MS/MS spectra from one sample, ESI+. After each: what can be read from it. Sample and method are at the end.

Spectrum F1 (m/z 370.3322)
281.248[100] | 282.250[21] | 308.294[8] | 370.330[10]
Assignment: C22H44NO3+; most likely C22H44NO3 as [M]+. No structure assigned. Estimated probability 0.80. Eluted at 7.9 min.
Structure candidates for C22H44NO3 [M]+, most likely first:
  CCCCCCC=CCCCCCCCC(=O)OCC[N+](C)(C)CCO (in silico): 19%
  none of these: 81%
Assigned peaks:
  370.330 precursor
  308.294 C20H38NO+ (C2H6O2 lost)
  281.248 C18H33O2+ (C4H11NO lost)

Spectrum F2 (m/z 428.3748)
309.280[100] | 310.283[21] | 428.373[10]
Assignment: Tentatively CCCCCCCCC=CCCCCCCCC(=O)OCC[N+](C)(CCO)CCO or a related isomer (C25H50NO4, [M]+). Estimated probability 0.59. Eluted at 8.4 min.
Structure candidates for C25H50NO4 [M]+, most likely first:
  CCCCCCCCC=CCCCCCCCC(=O)OCC[N+](C)(CCO)CCO: 59%
  none of these: 41%
Assigned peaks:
  428.373 precursor
  309.280 C20H37O2+

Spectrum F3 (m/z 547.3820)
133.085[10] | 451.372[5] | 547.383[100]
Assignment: Ion formula probably C29H55O9+. Another ion of the same compound would help confirm this. Estimated probability 0.67. Eluted at 8.2 min.
Assigned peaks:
  547.383 precursor
  133.085 C6H13O3+

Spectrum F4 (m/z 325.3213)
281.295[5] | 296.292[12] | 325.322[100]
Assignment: Composition C20H41N2O+; not identified further. Estimated probability 0.95. Eluted at 7.9 min.
Structure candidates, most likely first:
  1-(2-pentadecyl-2,4-dihydroimidazol-3-yl)ethanol, CCCCCCCCCCCCCCCC1N=CCN1C(C)O as [M+H]+: 20%
  2-(2-pentadecyl-4,5-dihydroimidazol-1-yl)ethanol, CCCCCCCCCCCCCCCC1=NCCN1CCO as [M+H]+: 9%
  CCCCCCCCCCCCCCC1=NCC[N+]1(C)CCO as [M]+: 7%
  none of these: 64%
Assigned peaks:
  325.322 precursor
  296.292 C19H38NO+ (CH3N lost)
  281.295 C18H37N2+ (C2H4O lost)

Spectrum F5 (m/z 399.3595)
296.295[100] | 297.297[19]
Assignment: [M+H]+ of C23H46N2O3; probably pendecamaine, CCCCCCCCCCCCCCCC(=O)NCCC[N+](C)(C)CC(=O)[O-] or a near isomer. Estimated probability 0.80. Eluted at 7.8 min.
Structure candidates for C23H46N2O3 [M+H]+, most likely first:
  pendecamaine, CCCCCCCCCCCCCCCC(=O)NCCC[N+](C)(C)CC(=O)[O-]: 80%
  none of these: 20%
Assigned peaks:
  296.295 C19H38NO+

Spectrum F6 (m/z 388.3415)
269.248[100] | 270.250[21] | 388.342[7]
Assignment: C22H46NO4+; most likely C22H46NO4 as [M]+. No structure assigned. Estimated probability 0.76. Eluted at 7.8 min.
Structure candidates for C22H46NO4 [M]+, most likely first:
  CCCCCCCCCCCCCCC(=O)OCC[N+](C)(CCO)CCO (in silico): 14%
  CCCCCCCCCCCCCC(=O)OCCC[N+](C)(C)CC(O)CO (in silico): 3%
  CCCCCCCCCCCCCC(=O)OCCC[N+](C)(CCO)CCO (in silico): 3%
  none of these: 80%
Assigned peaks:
  388.342 precursor
  269.248 C17H33O2+

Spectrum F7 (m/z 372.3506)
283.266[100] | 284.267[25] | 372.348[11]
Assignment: Tentatively 2-hexadecanoyloxyethyl-(2-hydroxyethyl)-dimethylazanium, CCCCCCCCCCCCCCCC(=O)OCC[N+](C)(C)CCO or a related isomer (C22H46NO3, [M]+). Estimated probability 0.63. Eluted at 8.4 min.
Structure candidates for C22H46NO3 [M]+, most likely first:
  2-hexadecanoyloxyethyl-(2-hydroxyethyl)-dimethylazanium, CCCCCCCCCCCCCCCC(=O)OCC[N+](C)(C)CCO: 63%
  none of these: 37%
Assigned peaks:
  372.348 precursor
  283.266 C18H35O2+ (C4H11NO lost)

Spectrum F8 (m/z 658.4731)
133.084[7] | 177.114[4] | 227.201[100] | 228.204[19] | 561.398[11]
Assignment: [M+NH4]+ of C32H64O12; probably CCCCCCCCCCCC(=O)OCCOCCOCCOCCOCCOCCOCCOCCOCCOCCO or a near isomer. Estimated probability 0.72. Eluted at 8.3 min.
Structure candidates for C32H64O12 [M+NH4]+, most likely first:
  CCCCCCCCCCCC(=O)OCCOCCOCCOCCOCCOCCOCCOCCOCCOCCO: 72%
  none of these: 28%
Assigned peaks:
  561.398 C30H57O9+ (C2H11NO3 lost)
  227.201 C14H27O2+

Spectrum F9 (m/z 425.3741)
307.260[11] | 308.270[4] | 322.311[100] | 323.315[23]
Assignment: Tentatively CCCCCCCCC=CCCCCCCCC(=O)NCCC[N+](C)(C)CC(=O)[O-] or a related isomer (C25H48N2O3, [M+H]+). Estimated probability 0.69. Eluted at 8.0 min.
Structure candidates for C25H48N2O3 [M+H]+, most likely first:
  CCCCCCCCC=CCCCCCCCC(=O)NCCC[N+](C)(C)CC(=O)[O-]: 69%
  none of these: 31%
Assigned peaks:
  322.311 C21H40NO+
  307.260 C20H35O2+

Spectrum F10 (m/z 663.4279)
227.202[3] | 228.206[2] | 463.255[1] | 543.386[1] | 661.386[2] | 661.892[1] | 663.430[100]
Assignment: Tentatively CCCCCCCCCCCC(=O)OCCOCCOCCOCCOCCOCCOCCOCCOCCOCCO or a related isomer (C32H64O12, [M+Na]+). Estimated probability 0.57. Eluted at 8.3 min.
Structure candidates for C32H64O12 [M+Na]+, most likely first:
  CCCCCCCCCCCC(=O)OCCOCCOCCOCCOCCOCCOCCOCCOCCOCCO: 57%
  none of these: 43%
Assigned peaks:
  663.430 precursor
  463.255 C20H40NaO10+
  227.202 C14H27O2+

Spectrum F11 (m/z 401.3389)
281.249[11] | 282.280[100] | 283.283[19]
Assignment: Tentatively CCCCCCCCCCCCCCCC(=O)NCCN(CCO)CC(=O)O or a related isomer (C22H44N2O4, [M+H]+). Estimated probability 0.63. Eluted at 7.7 min.
Structure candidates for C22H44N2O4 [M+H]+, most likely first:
  CCCCCCCCCCCCCCCC(=O)NCCN(CCO)CC(=O)O: 63%
  none of these: 37%
Assigned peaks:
  282.280 C18H36NO+
  281.249 C18H33O2+

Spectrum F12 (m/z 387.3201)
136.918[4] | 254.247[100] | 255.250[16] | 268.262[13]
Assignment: Ion formula probably C21H43N2O4+. Estimated probability 0.64. Eluted at 7.4 min.
Structure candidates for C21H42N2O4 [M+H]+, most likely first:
  CCCCCCCCCCCCCC(=O)NCCN(CCO)CCC(=O)O: 36%
  CCCCCCCCCCCCCC(=O)NCCN(CCO)C(C)C(=O)O: 10%
  none of these: 54%
Assigned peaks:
  268.262 C17H34NO+
  254.247 C16H32NO+

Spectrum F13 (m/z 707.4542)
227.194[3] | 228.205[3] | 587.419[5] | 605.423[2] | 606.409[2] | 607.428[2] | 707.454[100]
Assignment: Tentatively CCCCCCCCCCCC(=O)OCCOCCOCCOCCOCCOCCOCCOCCOCCOCCOCCO or a related isomer (C34H68O13, [M+Na]+). A better scan would help confirm this. Estimated probability 0.65. Eluted at 8.3 min.
Structure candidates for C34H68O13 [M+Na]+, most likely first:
  CCCCCCCCCCCC(=O)OCCOCCOCCOCCOCCOCCOCCOCCOCCOCCOCCO: 65%
  none of these: 35%

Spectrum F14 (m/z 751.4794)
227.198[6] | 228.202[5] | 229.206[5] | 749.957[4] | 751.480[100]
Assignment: Composition C36H72NaO14+; not identified further. Another ion of the same compound would help confirm this. Eluted at 8.3 min.

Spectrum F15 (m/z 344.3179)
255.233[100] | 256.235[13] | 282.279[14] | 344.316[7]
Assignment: Ion formula probably C20H42NO3+. Estimated probability 0.74. Eluted at 7.6 min.
Assigned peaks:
  344.316 precursor
  282.279 C18H36NO+ (C2H6O2 lost)
  255.233 C16H31O2+ (C4H11NO lost)

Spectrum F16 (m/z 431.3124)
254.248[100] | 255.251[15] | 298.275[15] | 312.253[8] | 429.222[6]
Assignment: C22H43N2O6+; most likely C22H42N2O6 as [M+H]+. No structure assigned. A better scan would help confirm this. Estimated probability 0.89. Eluted at 6.8 min.
Structure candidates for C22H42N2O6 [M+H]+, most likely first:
  CCCCCCCCCCCCCC(=O)N(CCO)CCN(CC(=O)O)CC(=O)O: 37%
  CCCCCCCCCCCCCCN(CCN(CC(=O)O)CC(=O)O)CC(=O)O: 7%
  none of these: 56%
Assigned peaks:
  312.253 C18H34NO3+
  298.275 C18H36NO2+
  254.248 C16H32NO+

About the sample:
Species named by the depositors: Homo sapiens
Mass spectrometer: maXis
Preparation in this study: Dust extracts analysed by reversed-phase LC on a Bruker maXis QTOF, positive mode data-dependent MS/MS, m/z 50-2000, 16 min gradient.
Health: no asthma
Material: child mattress dust
Project: Mattress Dust
Keywords: asthma
